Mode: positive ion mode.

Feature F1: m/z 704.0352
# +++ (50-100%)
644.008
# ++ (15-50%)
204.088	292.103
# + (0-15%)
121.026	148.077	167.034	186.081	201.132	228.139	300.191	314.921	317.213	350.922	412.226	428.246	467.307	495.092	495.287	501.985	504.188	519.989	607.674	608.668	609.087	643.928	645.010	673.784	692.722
Formula candidates: C18H21F3N3O21S+ 0.50. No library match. Eluted at 2.6 min.

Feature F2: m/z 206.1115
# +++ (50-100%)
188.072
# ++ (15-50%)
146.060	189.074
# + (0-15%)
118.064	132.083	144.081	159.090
No formula scored well. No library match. Eluted at 1.5 min.

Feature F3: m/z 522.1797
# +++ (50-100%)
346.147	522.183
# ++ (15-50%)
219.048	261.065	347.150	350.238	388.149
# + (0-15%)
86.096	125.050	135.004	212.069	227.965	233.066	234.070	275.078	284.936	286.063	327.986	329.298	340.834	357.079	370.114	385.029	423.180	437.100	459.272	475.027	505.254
Neutral losses: C6H8O6 to 346.147. Low-mass fragments fit 86.096 C5H12N+. No formula scored well. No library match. Eluted at 3.1 min.

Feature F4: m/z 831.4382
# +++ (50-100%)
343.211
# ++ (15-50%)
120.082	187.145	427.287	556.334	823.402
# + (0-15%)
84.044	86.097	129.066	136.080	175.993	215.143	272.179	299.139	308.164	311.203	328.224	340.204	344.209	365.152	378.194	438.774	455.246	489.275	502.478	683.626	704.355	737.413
Low-mass fragments fit 129.066 C5H9N2O2+, 86.097 C5H12N+, 84.044 C4H6NO+. No formula scored well. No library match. Eluted at 3.4 min.

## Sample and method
Sample origin: Homo sapiens
Mass spectrometer: maXis
Preparation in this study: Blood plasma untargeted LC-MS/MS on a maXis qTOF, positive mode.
Run details: material: blood plasma; time: 240 min after dosing; treatment: probe drugs (omeprazole, dextromethorphan, caffeine, midazolam); method: LC-MS/MS positive mode maXis; clinical group: before antibiotics
Study: INN - Drug Metabolism Blood
Tags: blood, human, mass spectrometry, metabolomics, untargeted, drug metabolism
